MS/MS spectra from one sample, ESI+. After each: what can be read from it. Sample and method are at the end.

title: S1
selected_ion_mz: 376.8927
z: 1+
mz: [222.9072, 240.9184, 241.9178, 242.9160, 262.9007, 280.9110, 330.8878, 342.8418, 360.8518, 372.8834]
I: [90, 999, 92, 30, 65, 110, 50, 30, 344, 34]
Likely inorganic or metal-containing ion. RT 20.1 min.

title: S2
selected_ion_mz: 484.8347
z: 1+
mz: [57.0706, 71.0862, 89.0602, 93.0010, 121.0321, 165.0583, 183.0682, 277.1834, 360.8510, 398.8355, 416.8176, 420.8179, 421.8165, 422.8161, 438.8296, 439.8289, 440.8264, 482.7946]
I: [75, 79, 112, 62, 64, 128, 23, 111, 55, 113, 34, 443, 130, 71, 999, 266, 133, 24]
Likely inorganic or metal-containing ion. RT 20.1 min.

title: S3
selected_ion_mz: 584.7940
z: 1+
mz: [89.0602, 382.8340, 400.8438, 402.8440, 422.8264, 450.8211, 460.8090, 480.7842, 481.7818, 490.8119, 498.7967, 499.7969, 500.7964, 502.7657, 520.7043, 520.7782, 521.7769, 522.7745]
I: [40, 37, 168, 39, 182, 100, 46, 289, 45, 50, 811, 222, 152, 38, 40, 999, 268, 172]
Likely inorganic or metal-containing ion. RT 20.1 min.

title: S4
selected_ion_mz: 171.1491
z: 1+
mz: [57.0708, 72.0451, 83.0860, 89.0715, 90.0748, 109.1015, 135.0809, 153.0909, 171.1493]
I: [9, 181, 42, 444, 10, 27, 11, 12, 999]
annotation: [null, "C3H6NO+ (C6H13N lost)", "C6H11+ (C3H8N2O lost)", "C3H9N2O+ (C6H10 lost)", null, "C8H13+ (CH6N2O lost)", null, null, "C9H19N2O+ precursor"]
[M+H]+ of C9H18N2O; best candidate, uncertain: 3-Cyclohexyl-1,1-dimethylurea, CN(C)C(=O)NC1CCCCC1. RT 20.1 min.
Possible structures for C9H18N2O [M+H]+ (probability): 0.66 3-Cyclohexyl-1,1-dimethylurea, CN(C)C(=O)NC1CCCCC1 | 0.34 not listed

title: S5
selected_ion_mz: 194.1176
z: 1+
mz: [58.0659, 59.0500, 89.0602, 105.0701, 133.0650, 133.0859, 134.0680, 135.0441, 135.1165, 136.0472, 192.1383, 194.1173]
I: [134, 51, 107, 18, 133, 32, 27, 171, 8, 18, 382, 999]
annotation: ["C3H8N+", "C3H7O+", null, "C8H9+ (C3H7NO2 lost)", "C9H9O+ (C2H7NO lost)", null, null, "C8H7O2+ (C3H9N lost)", null, null, null, "C11H16NO2+ precursor"]
C11H16NO2+; most likely C11H15NO2 as [M+H]+. No structure assigned. RT 20.1 min.
Possible structures for C11H15NO2 [M+H]+ (probability): 0.44 3,4-Methylenedioxy-N-methylamphetamine (MDMA), CNC(C)Cc1ccc2c(c1)OCO2 | 0.06 1-(3H-1,2-benzodioxol-6-yl)-N-methylpropan-2-amine, CNC(C)Cc1ccc2c(c1)OOC2 | 0.04 CNC(C)Cc1cccc(C(=O)O)c1 (in silico) | 0.46 not listed

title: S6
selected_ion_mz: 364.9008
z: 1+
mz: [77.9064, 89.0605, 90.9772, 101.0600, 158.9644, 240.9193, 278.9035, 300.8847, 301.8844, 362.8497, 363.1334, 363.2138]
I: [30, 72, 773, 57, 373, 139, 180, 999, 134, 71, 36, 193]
Likely inorganic or metal-containing ion. RT 20.2 min.

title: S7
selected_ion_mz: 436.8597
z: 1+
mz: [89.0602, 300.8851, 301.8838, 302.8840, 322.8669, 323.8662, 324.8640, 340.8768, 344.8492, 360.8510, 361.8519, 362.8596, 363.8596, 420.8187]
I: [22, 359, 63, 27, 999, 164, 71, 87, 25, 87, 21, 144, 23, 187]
Likely inorganic or metal-containing ion. RT 20.2 min.

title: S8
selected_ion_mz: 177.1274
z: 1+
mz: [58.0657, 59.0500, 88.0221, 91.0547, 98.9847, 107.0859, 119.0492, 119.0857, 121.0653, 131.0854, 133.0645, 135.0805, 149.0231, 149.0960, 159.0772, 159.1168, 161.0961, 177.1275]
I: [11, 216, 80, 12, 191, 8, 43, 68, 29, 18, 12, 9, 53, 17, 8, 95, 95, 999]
annotation: [null, "C3H7O+", null, "C7H7+ (C5H10O lost)", null, null, "C8H7O+ (C4H10 lost)", "C9H11+ (C3H6O lost)", "C8H9O+ (C4H8 lost)", "C10H11+ (C2H6O lost)", "C9H9O+ (C3H8 lost)", "C9H11O+ (C3H6 lost)", null, "C10H13O+ (C2H4 lost)", null, "C12H15+ (H2O lost)", "C11H13O+ (CH4 lost)", "C12H17O+ precursor"]
C12H17O+; most likely C12H16O as [M+H]+. No structure assigned. RT 20.2 min.

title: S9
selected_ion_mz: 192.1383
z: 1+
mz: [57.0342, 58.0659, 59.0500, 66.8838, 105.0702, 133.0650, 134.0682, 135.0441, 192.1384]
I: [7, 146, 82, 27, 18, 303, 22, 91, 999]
annotation: [null, "C3H8N+", "C3H7O+", null, "C8H9+ (C4H9NO lost)", "C9H9O+ (C3H9N lost)", null, null, "C12H18NO+ precursor"]
C12H18NO+; most likely C12H17NO as [M+H]+. No structure assigned. RT 20.2 min.

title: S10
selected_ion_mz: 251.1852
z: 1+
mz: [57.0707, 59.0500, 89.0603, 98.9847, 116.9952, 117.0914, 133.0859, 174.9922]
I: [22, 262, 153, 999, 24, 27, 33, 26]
Ion formula C12H27O5+; adduct and structure open. Much of the strong signal is not assigned to this ion. RT 20.2 min.

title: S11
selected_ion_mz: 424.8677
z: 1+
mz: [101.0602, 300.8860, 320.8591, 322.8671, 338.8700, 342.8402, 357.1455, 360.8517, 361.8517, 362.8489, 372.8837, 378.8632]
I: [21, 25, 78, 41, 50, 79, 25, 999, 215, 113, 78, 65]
Likely inorganic or metal-containing ion. RT 20.2 min.

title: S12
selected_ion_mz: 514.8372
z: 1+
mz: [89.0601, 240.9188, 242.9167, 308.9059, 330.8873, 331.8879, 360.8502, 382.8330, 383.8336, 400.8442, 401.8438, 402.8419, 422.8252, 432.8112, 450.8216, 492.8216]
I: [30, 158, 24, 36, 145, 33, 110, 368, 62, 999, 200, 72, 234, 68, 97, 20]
Likely inorganic or metal-containing ion. RT 20.2 min.

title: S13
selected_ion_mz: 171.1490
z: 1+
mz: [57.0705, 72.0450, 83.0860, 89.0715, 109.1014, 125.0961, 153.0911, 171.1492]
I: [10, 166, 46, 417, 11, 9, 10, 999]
annotation: [null, "C3H6NO+ (C6H13N lost)", "C6H11+ (C3H8N2O lost)", "C3H9N2O+ (C6H10 lost)", null, null, null, "C9H19N2O+ precursor"]
[M+H]+ of C9H18N2O; best candidate, uncertain: 3-Cyclohexyl-1,1-dimethylurea, CN(C)C(=O)NC1CCCCC1. RT 20.3 min.
Possible structures for C9H18N2O [M+H]+ (probability): 0.66 3-Cyclohexyl-1,1-dimethylurea, CN(C)C(=O)NC1CCCCC1 | 0.34 not listed

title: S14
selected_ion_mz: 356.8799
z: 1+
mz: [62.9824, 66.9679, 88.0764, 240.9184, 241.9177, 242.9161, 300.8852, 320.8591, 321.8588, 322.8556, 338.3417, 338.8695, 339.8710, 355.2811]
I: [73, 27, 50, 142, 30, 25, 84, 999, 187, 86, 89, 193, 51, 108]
Likely inorganic or metal-containing ion. RT 20.4 min.

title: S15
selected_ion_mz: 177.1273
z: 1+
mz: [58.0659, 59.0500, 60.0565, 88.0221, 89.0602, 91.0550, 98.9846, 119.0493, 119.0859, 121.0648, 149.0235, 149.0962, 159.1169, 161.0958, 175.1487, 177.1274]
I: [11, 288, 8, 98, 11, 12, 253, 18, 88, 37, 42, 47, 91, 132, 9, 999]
annotation: [null, "C3H7O+", null, null, null, "C7H7+ (C5H10O lost)", null, "C8H7O+ (C4H10 lost)", "C9H11+ (C3H6O lost)", "C8H9O+ (C4H8 lost)", null, "C10H13O+ (C2H4 lost)", "C12H15+ (H2O lost)", "C11H13O+ (CH4 lost)", null, "C12H17O+ precursor"]
C12H17O+; most likely C12H16O as [M+H]+. No structure assigned. RT 20.4 min.

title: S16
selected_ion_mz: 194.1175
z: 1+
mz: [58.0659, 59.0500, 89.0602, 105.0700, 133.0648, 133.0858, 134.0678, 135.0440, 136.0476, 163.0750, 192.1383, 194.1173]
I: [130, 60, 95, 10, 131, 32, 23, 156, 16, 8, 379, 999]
annotation: ["C3H8N+", "C3H7O+", null, null, "C9H9O+ (C2H7NO lost)", null, null, "C8H7O2+ (C3H9N lost)", null, null, null, "C11H16NO2+ precursor"]
C11H16NO2+; most likely C11H15NO2 as [M+H]+. No structure assigned. RT 20.4 min.
Possible structures for C11H15NO2 [M+H]+ (probability): 0.44 3,4-Methylenedioxy-N-methylamphetamine (MDMA), CNC(C)Cc1ccc2c(c1)OCO2 | 0.05 1-(3H-1,2-benzodioxol-6-yl)-N-methylpropan-2-amine, CNC(C)Cc1ccc2c(c1)OOC2 | 0.04 CNC(C)Cc1cccc(C(=O)O)c1 (in silico) | 0.47 not listed

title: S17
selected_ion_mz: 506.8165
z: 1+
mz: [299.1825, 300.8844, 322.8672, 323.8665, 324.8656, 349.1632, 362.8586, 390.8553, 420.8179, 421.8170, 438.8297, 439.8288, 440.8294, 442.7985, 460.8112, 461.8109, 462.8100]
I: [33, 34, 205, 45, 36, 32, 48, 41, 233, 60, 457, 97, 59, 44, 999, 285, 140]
Likely inorganic or metal-containing ion. RT 20.4 min.

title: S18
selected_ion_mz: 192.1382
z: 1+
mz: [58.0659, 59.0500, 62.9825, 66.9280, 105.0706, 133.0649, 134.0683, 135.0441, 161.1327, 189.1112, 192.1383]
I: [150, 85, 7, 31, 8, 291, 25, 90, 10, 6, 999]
annotation: ["C3H8N+", "C3H7O+", null, null, null, "C9H9O+ (C3H9N lost)", null, null, null, null, "C12H18NO+ precursor"]
C12H18NO+; most likely C12H17NO as [M+H]+. No structure assigned. RT 20.5 min.

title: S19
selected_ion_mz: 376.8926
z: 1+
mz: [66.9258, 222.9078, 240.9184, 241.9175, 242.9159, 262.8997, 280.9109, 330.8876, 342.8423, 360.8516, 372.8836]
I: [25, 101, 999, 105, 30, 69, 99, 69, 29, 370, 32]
Likely inorganic or metal-containing ion. RT 20.5 min.

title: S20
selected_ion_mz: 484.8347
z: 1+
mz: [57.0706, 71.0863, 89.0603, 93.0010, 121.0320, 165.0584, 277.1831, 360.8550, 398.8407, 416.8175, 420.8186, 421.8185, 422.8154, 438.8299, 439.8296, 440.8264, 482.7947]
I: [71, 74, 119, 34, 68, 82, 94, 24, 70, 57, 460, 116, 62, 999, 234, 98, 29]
Likely inorganic or metal-containing ion. RT 20.6 min.

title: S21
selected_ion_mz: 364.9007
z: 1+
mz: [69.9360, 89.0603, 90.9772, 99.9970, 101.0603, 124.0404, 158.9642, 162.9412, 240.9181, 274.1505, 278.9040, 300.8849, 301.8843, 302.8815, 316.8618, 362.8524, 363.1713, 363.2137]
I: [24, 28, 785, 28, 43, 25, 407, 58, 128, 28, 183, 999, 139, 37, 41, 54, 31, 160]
Likely inorganic or metal-containing ion. RT 20.6 min.

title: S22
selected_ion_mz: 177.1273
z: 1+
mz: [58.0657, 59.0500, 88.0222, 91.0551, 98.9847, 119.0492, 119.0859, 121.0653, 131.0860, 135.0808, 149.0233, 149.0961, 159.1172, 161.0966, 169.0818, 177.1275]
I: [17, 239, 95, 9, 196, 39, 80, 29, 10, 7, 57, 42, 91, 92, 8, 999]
annotation: [null, "C3H7O+", null, null, null, "C8H7O+ (C4H10 lost)", "C9H11+ (C3H6O lost)", "C8H9O+ (C4H8 lost)", "C10H11+ (C2H6O lost)", null, null, "C10H13O+ (C2H4 lost)", "C12H15+ (H2O lost)", "C11H13O+ (CH4 lost)", null, "C12H17O+ precursor"]
C12H17O+; most likely C12H16O as [M+H]+. No structure assigned. RT 20.6 min.

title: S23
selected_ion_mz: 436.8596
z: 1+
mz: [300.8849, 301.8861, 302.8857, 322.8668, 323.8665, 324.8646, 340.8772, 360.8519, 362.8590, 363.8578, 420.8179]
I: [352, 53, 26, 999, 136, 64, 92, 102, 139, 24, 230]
Likely inorganic or metal-containing ion. RT 20.6 min.

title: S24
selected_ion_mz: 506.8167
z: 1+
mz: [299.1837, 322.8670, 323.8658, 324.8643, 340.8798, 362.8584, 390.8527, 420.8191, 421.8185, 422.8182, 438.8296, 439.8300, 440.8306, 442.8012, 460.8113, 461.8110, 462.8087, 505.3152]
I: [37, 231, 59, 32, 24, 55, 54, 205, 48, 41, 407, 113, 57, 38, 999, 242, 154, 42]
Likely inorganic or metal-containing ion. RT 20.6 min.

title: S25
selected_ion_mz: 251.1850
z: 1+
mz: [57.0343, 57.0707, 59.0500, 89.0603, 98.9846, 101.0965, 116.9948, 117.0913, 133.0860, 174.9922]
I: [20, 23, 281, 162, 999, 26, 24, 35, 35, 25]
Ion formula C12H27O5+; adduct and structure open. Much of the strong signal is not assigned to this ion. RT 20.7 min.

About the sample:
Sample origin: Thalassiosira weissflogii
Acquired on: Q Exactive Plus
Material: mannose-rich polymer (slime)
Treatment: hydrogen peroxide hydrolysis (3% H2O2, 50 C, 8 h)
Study: Cut slime Mannose partlial hydrolysis 1-10dilution LC-MS HILIC Orbitrap pos+neg MSMStop5
